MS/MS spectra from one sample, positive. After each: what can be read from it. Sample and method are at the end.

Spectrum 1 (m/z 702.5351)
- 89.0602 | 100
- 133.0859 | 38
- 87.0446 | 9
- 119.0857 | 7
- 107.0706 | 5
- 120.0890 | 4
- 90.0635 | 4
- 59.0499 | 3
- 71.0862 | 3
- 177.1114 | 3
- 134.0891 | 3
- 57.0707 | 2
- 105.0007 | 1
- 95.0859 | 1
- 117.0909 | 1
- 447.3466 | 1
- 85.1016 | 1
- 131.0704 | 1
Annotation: Best ion formula, uncertain: C35H76NO12+. (p = 0.58). RT 1267 s.
Structure candidates for C35H72O12 [M+NH4]+, most likely first: CCCCCCCCCCCCCOCCOCCOCCOCCOCCOCCOCCOCCOCCOCCOCCO: 41%; other: 59%
Fragment ions: 133.0859 C6H13O3+; 119.0857 C9H11+; 107.0706 C4H11O3+; 89.0602 C4H9O2+; 87.0446 C4H7O2+

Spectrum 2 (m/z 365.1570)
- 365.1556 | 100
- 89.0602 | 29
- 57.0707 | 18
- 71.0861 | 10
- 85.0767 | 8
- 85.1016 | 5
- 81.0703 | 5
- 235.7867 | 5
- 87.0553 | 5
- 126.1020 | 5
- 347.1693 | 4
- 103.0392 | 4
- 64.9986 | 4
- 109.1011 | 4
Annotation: Fragments with one fitting formula: 109.1011 C8H13+, 103.0392 C4H7O3+, 89.0602 C4H9O2+, 87.0553 C3H7N2O+, 85.1016 C6H13+, 85.0767 C4H9N2+, 81.0703 C6H9+, 71.0861 C5H11+. Commonly read as 89.0602 (polyethylene glycol unit), though other structures fit. RT 1267 s.

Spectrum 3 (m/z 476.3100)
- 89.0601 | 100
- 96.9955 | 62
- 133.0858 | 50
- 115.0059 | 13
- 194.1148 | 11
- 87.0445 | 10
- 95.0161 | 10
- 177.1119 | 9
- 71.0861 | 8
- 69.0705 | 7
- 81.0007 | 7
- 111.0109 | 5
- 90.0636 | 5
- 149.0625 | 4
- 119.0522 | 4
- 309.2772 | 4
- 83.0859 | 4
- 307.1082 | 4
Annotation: Fragments with one fitting formula: 89.0601 C4H9O2+, 87.0445 C4H7O2+, 71.0861 C5H11+, 69.0705 C5H9+. Commonly read as 89.0601 (polyethylene glycol unit), though other structures fit. RT 1268 s.

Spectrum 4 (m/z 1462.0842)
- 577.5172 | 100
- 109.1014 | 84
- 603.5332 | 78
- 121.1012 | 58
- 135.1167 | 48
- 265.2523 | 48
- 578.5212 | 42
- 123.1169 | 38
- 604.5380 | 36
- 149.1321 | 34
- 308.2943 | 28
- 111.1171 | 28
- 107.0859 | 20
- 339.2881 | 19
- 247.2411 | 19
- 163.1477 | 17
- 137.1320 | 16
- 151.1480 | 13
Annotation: Fragments with one fitting formula: 123.1169 C9H15+, 121.1012 C9H13+, 111.1171 C8H15+, 109.1014 C8H13+, 107.0859 C8H11+. RT 1275 s.

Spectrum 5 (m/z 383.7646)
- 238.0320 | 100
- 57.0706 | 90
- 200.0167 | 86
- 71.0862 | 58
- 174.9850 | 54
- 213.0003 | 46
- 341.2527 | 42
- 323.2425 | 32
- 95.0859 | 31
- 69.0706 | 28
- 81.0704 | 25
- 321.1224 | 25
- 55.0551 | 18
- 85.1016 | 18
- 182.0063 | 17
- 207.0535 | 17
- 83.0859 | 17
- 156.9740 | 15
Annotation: Fragments with one fitting formula: 95.0859 C7H11+, 85.1016 C6H13+, 83.0859 C6H11+, 81.0704 C6H9+, 71.0862 C5H11+, 69.0706 C5H9+. RT 1277 s.

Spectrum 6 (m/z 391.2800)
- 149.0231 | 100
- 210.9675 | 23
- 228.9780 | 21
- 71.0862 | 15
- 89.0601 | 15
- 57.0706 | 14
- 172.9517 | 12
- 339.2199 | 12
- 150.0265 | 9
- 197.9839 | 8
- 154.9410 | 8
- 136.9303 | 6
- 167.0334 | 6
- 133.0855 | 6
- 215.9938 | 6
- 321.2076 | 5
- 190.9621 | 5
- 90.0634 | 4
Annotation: Fragments with one fitting formula: 89.0601 C4H9O2+, 71.0862 C5H11+, 57.0706 C4H9+. RT 1277 s.

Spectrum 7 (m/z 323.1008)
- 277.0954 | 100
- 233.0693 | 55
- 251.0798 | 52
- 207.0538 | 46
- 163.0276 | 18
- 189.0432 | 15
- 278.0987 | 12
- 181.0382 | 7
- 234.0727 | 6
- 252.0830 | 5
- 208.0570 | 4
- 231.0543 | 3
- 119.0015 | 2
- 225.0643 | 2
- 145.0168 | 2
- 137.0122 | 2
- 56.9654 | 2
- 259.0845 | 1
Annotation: Reads as metal adduct ion. (p = 0.51). RT 1278 s.

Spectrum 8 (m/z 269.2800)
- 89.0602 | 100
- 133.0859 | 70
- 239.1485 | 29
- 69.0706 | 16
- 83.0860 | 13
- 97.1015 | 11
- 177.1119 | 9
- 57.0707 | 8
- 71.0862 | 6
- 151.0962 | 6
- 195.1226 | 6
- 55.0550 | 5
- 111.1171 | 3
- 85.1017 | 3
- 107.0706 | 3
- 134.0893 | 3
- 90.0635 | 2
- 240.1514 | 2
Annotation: Fragments with one fitting formula: 69.0706 C5H9+. RT 1279 s.

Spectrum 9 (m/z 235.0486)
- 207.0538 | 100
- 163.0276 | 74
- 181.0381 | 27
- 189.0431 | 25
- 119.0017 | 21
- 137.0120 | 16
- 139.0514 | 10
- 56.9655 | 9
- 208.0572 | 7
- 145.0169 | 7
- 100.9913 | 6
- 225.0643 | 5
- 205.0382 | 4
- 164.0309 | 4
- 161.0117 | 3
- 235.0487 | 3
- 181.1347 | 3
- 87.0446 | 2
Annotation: Reads as metal adduct ion. (p = 0.90). RT 1280 s.

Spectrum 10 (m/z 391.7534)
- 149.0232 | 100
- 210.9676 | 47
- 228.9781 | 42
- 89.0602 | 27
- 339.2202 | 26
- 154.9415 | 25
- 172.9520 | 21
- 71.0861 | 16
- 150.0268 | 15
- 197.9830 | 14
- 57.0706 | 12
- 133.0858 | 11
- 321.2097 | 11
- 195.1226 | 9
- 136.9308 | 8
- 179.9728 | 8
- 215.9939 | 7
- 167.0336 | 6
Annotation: Fragments with one fitting formula: 89.0602 C4H9O2+, 71.0861 C5H11+, 57.0706 C4H9+. Commonly read as 89.0602 (polyethylene glycol unit), though other structures fit. RT 1281 s.

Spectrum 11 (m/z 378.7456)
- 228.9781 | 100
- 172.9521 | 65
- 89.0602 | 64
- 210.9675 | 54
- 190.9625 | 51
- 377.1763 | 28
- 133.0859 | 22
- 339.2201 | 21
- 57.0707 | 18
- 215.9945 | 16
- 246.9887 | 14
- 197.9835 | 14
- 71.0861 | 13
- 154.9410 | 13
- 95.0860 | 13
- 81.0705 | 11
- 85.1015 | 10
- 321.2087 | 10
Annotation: Fragments with one fitting formula: 133.0859 C6H13O3+, 95.0860 C7H11+, 89.0602 C4H9O2+, 85.1015 C6H13+, 81.0705 C6H9+, 71.0861 C5H11+. Commonly read as 133.0859 (polyethylene glycol unit), 89.0602 (polyethylene glycol unit), though other structures fit. RT 1281 s.

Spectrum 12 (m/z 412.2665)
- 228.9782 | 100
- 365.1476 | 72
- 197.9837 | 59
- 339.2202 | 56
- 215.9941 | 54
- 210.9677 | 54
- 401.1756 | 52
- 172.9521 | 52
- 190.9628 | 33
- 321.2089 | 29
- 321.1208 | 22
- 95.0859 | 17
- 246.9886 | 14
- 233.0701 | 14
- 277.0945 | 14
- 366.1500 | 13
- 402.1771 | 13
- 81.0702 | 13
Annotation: Fragments with one fitting formula: 95.0859 C7H11+, 81.0702 C6H9+. RT 1281 s.

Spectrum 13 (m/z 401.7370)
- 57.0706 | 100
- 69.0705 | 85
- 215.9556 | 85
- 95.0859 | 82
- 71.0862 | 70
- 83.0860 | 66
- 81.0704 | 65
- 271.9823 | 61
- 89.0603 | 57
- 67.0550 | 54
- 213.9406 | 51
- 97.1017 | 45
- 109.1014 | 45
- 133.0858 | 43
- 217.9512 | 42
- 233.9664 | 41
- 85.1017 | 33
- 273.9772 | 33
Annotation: Fragments with one fitting formula: 109.1014 C8H13+, 97.1017 C7H13+, 95.0859 C7H11+, 89.0603 C4H9O2+, 85.1017 C6H13+, 83.0860 C6H11+, 81.0704 C6H9+, 71.0862 C5H11+, 69.0705 C5H9+, 67.0550 C5H7+, 57.0706 C4H9+. Commonly read as 89.0603 (polyethylene glycol unit), though other structures fit. RT 1282 s.

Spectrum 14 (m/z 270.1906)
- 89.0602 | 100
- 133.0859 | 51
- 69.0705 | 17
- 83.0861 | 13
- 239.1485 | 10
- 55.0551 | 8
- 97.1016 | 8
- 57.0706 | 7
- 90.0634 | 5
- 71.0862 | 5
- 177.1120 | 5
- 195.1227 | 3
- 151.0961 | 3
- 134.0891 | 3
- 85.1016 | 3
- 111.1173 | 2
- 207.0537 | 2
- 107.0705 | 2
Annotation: [M+NH4]+ of C11H24O6; a weak lead is 2,5,8,11,14-Pentaoxahexadecan-16-ol, COCCOCCOCCOCCOCCO or something close to it. Likely class: Organooxygen compounds. (p = 0.61). RT 1284 s.
Structure candidates for C11H24O6 [M+NH4]+, most likely first: 2,5,8,11,14-Pentaoxahexadecan-16-ol, COCCOCCOCCOCCOCCO: 41%; other: 59%
Fragment ions: 177.1120 C8H17O4+ (C3H11NO2 lost); 133.0859 C6H13O3+; 97.1016 C7H13+; 89.0602 C4H9O2+; 83.0861 C6H11+; 71.0862 C5H11+; 69.0705 C5H9+; 57.0706 C4H9+; 55.0551 C4H7+

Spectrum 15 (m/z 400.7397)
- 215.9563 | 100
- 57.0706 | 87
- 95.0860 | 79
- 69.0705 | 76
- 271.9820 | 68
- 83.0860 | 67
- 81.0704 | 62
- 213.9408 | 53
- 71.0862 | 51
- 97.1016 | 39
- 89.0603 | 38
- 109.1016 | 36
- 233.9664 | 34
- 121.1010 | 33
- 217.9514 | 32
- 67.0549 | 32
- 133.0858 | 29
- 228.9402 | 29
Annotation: Fragments with one fitting formula: 109.1016 C8H13+, 97.1016 C7H13+, 95.0860 C7H11+, 89.0603 C4H9O2+, 83.0860 C6H11+, 81.0704 C6H9+, 71.0862 C5H11+, 69.0705 C5H9+, 67.0549 C5H7+, 57.0706 C4H9+. Commonly read as 89.0603 (polyethylene glycol unit), though other structures fit. RT 1284 s.

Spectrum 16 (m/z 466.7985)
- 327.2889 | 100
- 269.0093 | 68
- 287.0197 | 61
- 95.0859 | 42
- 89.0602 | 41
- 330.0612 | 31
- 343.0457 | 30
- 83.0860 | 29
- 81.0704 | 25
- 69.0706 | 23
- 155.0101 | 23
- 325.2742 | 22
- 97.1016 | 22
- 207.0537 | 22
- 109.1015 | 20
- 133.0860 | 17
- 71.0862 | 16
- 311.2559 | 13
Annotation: Fragments with one fitting formula: 133.0860 C6H13O3+, 109.1015 C8H13+, 97.1016 C7H13+, 95.0859 C7H11+, 89.0602 C4H9O2+, 83.0860 C6H11+, 81.0704 C6H9+, 71.0862 C5H11+, 69.0706 C5H9+. Commonly read as 133.0860 (polyethylene glycol unit), 89.0602 (polyethylene glycol unit), though other structures fit. RT 1287 s.

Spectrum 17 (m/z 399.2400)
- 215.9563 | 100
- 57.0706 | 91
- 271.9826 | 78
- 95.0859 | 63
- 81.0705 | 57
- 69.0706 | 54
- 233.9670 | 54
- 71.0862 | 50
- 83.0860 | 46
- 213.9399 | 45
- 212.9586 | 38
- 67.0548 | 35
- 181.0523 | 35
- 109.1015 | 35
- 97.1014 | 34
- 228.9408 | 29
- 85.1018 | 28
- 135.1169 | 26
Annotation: Fragments with one fitting formula: 135.1169 C10H15+, 109.1015 C8H13+, 97.1014 C7H13+, 95.0859 C7H11+, 85.1018 C6H13+, 83.0860 C6H11+, 81.0705 C6H9+, 71.0862 C5H11+, 69.0706 C5H9+, 67.0548 C5H7+. RT 1287 s.

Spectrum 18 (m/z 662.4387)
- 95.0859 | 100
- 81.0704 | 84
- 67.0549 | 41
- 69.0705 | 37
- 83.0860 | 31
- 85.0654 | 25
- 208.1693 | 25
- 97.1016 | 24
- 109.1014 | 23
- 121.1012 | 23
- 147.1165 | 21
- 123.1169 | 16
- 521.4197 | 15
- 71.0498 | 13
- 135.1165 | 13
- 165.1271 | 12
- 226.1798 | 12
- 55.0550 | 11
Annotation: Best ion formula, uncertain: C34H65NO9P+. (p = 0.71). RT 1288 s.
Fragment ions: 165.1271 C11H17O+; 147.1165 C11H15+; 135.1165 C10H15+; 123.1169 C9H15+; 121.1012 C9H13+; 109.1014 C8H13+; 97.1016 C7H13+; 95.0859 C7H11+; 85.0654 C5H9O+; 83.0860 C6H11+; 81.0704 C6H9+; 71.0498 C4H7O+; 69.0705 C5H9+; 67.0549 C5H7+; 55.0550 C4H7+

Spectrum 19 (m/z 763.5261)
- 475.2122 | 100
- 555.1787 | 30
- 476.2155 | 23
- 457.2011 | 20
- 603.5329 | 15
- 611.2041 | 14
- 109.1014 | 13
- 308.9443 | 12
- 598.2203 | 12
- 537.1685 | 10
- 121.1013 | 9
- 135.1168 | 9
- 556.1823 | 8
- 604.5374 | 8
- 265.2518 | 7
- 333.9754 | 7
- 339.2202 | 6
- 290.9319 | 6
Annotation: Fragments with one fitting formula: 135.1168 C10H15+, 121.1013 C9H13+, 109.1014 C8H13+. RT 1290 s.

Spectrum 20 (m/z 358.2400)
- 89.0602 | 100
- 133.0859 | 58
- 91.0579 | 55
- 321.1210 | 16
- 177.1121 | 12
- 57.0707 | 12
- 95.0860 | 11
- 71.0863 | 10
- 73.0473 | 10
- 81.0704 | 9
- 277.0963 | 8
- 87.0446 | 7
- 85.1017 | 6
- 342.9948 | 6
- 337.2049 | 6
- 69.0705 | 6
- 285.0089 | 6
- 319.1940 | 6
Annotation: Fragments with one fitting formula: 133.0859 C6H13O3+, 95.0860 C7H11+, 89.0602 C4H9O2+, 87.0446 C4H7O2+, 85.1017 C6H13+, 81.0704 C6H9+, 71.0863 C5H11+, 69.0705 C5H9+. Commonly read as 133.0859 (polyethylene glycol unit), 89.0602 (polyethylene glycol unit), though other structures fit. RT 1291 s.

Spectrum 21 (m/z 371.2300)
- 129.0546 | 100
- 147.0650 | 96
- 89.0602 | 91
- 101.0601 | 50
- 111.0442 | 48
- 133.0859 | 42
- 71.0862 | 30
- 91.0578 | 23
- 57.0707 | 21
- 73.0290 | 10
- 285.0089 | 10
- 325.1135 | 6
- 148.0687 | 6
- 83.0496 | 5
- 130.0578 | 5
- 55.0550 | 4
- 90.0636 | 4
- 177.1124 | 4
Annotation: Fragments with one fitting formula: 133.0859 C6H13O3+, 129.0546 C6H9O3+, 111.0442 C6H7O2+, 101.0601 C5H9O2+, 89.0602 C4H9O2+, 83.0496 C5H7O+, 73.0290 C3H5O2+, 71.0862 C5H11+. Commonly read as 133.0859 (polyethylene glycol unit), 89.0602 (polyethylene glycol unit), though other structures fit. RT 1293 s.

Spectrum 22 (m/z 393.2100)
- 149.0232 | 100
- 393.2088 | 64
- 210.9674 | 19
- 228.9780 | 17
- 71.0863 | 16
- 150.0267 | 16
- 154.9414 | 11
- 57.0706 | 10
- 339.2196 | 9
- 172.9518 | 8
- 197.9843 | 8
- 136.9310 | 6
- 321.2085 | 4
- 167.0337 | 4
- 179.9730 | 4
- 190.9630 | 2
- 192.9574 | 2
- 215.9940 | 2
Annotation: Tentatively Octaethylene glycol, OCCOCCOCCOCCOCCOCCOCCOCCO (C16H34O9, [M+Na]+). Another ion of the same compound would help confirm this. (p = 0.55). RT 1297 s.
Fragment ions: 393.2088 C16H34NaO9+ (precursor); 167.0337 C8H7O4+; 149.0232 C8H5O3+; 71.0863 C5H11+; 57.0706 C4H9+

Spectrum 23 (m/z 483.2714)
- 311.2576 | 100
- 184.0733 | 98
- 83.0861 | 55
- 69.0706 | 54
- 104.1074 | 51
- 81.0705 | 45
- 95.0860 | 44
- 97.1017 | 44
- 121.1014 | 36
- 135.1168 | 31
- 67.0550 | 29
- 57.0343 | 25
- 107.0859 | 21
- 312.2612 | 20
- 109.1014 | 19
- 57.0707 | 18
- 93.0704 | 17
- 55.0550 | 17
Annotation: Fragments with one fitting formula: 135.1168 C10H15+, 121.1014 C9H13+, 109.1014 C8H13+, 107.0859 C8H11+, 104.1074 C5H14NO+, 97.1017 C7H13+, 95.0860 C7H11+, 93.0704 C7H9+, 83.0861 C6H11+, 81.0705 C6H9+, 69.0706 C5H9+, 67.0550 C5H7+. Commonly read as 104.1074 (choline), though other structures fit. RT 1302 s.

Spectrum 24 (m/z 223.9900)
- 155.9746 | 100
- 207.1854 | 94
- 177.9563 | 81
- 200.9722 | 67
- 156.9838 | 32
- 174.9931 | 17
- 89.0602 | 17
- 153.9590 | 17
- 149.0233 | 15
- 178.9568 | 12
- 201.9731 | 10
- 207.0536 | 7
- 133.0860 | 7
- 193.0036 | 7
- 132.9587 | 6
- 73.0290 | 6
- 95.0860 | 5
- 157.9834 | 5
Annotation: Reads as inorganic or metal-containing ion. (p = 0.80). RT 1303 s.

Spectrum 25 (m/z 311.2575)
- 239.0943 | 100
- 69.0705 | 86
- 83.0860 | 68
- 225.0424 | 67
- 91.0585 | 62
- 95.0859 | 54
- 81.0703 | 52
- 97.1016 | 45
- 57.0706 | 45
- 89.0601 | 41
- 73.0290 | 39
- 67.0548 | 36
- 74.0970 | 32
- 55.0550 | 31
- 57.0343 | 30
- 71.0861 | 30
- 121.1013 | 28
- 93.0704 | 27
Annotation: Composition C19H35O3+; not identified further. (p = 0.97). RT 1309 s.
Fragment ions: 121.1013 C9H13+; 97.1016 C7H13+; 95.0859 C7H11+; 93.0704 C7H9+; 83.0860 C6H11+; 81.0703 C6H9+; 73.0290 C3H5O2+; 71.0861 C5H11+; 69.0705 C5H9+; 67.0548 C5H7+; 57.0706 C4H9+; 57.0343 C3H5O+; 55.0550 C4H7+

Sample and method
Source: Theonella swinhoei
Acquired on: Q Exactive
Preparation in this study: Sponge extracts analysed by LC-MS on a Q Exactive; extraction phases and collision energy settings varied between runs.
Title: Theonella swinhoei (white chemotype)
